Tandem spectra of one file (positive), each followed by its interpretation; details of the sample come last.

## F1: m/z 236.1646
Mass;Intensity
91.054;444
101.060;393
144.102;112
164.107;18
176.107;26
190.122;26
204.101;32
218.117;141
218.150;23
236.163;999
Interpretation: Ion formula C14H22NO2+; adduct and structure open. RT = 211 s.
Ranked candidates: benzyl-(4-methoxy-4-oxobutyl)-dimethylazanium, COC(=O)CCC[N+](C)(C)Cc1ccccc1 as [M]+: 0.24; 5-(1-phenylpropan-2-ylamino)pentanoic acid, CC(Cc1ccccc1)NCCCCC(=O)O as [M+H]+: 0.05; something else: 0.71
Peak assignments: 236.163: precursor; 190.122: C12H16NO+ (loss of C2H6O); 176.107: C11H14NO+ (loss of C3H8O); 144.102: C7H14NO2+ (loss of C7H8); 101.060: C5H9O2+; 91.054: C7H7+

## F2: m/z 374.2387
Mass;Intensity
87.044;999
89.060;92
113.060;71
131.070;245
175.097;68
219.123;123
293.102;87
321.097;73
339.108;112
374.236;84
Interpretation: Tentative composition C15H36NO9+. The call may need more than this one scan. RT = 210 s.
Ranked candidates for C15H32O9 [M+NH4]+: OCCOCCOCCOCCOCCOCCOCC(O)CO: 0.10; something else: 0.90
Peak assignments: 374.236: precursor; 175.097: C8H15O4+; 131.070: C6H11O3+; 113.060: C6H9O2+; 89.060: C4H9O2+; 87.044: C4H7O2+

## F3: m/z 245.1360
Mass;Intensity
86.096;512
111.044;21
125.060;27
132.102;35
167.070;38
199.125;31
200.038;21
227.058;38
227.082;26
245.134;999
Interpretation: By mass alone: 86.096 C5H12N+. Often a marker: 86.096 (leucine or isoleucine immonium); isomers are possible. RT = 202 s

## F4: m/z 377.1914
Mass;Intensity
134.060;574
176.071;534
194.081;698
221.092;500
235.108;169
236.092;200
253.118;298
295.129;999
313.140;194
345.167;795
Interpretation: C16H29N2O8+; most likely C16H28N2O8 as [M+H]+. No structure assigned. RT = 210 s.
Peak assignments: 313.140: C14H21N2O6+ (loss of C2H8O2); 295.129: C14H19N2O5+ (loss of C2H10O3); 194.081: C10H12NO3+; 176.071: C10H10NO2+; 134.060: C8H8NO+

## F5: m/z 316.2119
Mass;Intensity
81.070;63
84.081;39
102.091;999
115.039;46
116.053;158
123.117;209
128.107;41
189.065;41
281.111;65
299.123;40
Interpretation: C16H30NO5+; most likely C16H29NO5 as [M+H]+. No structure assigned. RT = 205 s.
Peak assignments: 128.107: C7H14NO+; 123.117: C9H15+; 115.039: C5H7O3+; 102.091: C5H12NO+; 81.070: C6H9+

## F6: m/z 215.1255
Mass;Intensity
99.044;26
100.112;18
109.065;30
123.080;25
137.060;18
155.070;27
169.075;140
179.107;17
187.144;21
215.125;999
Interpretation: Ion formula C9H20NaO4+; adduct and structure open. Another ion of the same compound would help confirm this. RT = 201 s

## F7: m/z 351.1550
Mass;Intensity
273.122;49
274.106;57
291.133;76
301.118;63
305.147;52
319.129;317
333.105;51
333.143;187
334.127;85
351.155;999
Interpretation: Tentative composition C17H23N2O6+. A better scan would help confirm this. RT = 211 s

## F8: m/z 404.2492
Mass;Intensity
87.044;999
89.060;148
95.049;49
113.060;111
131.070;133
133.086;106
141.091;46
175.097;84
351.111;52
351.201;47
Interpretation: Tentative composition C16H38NO10+. Another ion of the same compound would help confirm this. RT = 201 s.
Peak assignments: 351.201: C16H31O8+ (loss of 2 H2O + NH3); 175.097: C8H15O4+; 141.091: C8H13O2+; 133.086: C6H13O3+; 131.070: C6H11O3+; 113.060: C6H9O2+; 95.049: C6H7O+; 89.060: C4H9O2+; 87.044: C4H7O2+

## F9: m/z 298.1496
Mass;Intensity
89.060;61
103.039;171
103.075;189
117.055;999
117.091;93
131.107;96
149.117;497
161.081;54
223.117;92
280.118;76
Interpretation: [M+NH4]+ of C11H20O8; best candidate, uncertain: COC(=O)COCCOCCOCCOCC(=O)O. Class: Carboxylic acids and derivatives. RT = 211 s.
Ranked candidates for C11H20O8 [M+NH4]+: COC(=O)COCCOCCOCCOCC(=O)O: 0.52; something else: 0.48
Peak assignments: 223.117: C9H19O6+ (loss of C2H5NO2); 161.081: C7H13O4+; 149.117: C7H17O3+; 131.107: C7H15O2+; 117.091: C6H13O2+; 117.055: C5H9O3+; 103.075: C5H11O2+; 103.039: C4H7O3+; 89.060: C4H9O2+

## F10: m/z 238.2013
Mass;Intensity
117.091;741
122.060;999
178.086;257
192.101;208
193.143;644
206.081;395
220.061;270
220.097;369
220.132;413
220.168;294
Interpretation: C11H28NO4+; most likely C11H24O4 as [M+NH4]+. No structure assigned. RT = 209 s

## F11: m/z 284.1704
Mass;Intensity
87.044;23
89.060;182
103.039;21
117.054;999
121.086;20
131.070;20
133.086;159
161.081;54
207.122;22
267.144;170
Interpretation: [M+NH4]+ of C11H22O7; best candidate, uncertain: COC(=O)COCCOCCOCCOCCO. Class: Carboxylic acids and derivatives. RT = 202 s.
Ranked candidates for C11H22O7 [M+NH4]+: COC(=O)COCCOCCOCCOCCO: 0.69; something else: 0.31
Peak assignments: 267.144: C11H23O7+ (loss of NH3); 133.086: C6H13O3+; 117.054: C5H9O3+; 89.060: C4H9O2+

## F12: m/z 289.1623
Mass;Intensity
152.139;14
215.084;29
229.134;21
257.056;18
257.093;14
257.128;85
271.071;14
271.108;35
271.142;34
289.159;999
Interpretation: No annotation. RT = 207 s

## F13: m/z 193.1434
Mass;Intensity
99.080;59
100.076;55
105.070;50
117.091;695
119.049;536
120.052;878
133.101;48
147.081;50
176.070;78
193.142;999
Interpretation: C9H21O4+; most likely C9H20O4 as [M+H]+. No structure assigned. RT = 208 s

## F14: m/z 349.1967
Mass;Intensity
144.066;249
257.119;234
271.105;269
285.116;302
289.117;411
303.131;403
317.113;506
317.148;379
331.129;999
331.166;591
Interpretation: Tentative composition C15H29N2O7+. Another ion of the same compound would help confirm this. RT = 210 s

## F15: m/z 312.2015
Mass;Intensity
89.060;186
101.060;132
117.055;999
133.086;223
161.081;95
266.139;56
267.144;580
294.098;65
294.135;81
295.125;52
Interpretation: C13H30NO7+; most likely C13H26O7 as [M+NH4]+. No structure assigned. RT = 203 s.
Peak assignments: 267.144: C11H23O7+ (loss of C2H7N); 161.081: C7H13O4+; 133.086: C6H13O3+; 117.055: C5H9O3+; 101.060: C5H9O2+; 89.060: C4H9O2+

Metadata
Source given for the study: environmental samples
MS platform: Q Exactive
Preparation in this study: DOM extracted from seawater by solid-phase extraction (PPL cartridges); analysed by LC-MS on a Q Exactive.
Method: Q Exactive LC-MS
Material: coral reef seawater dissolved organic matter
Setting: coral reef
Extract: solid-phase extraction (PPL)
Dataset: DOM - Curacao Coral Reef
Keywords: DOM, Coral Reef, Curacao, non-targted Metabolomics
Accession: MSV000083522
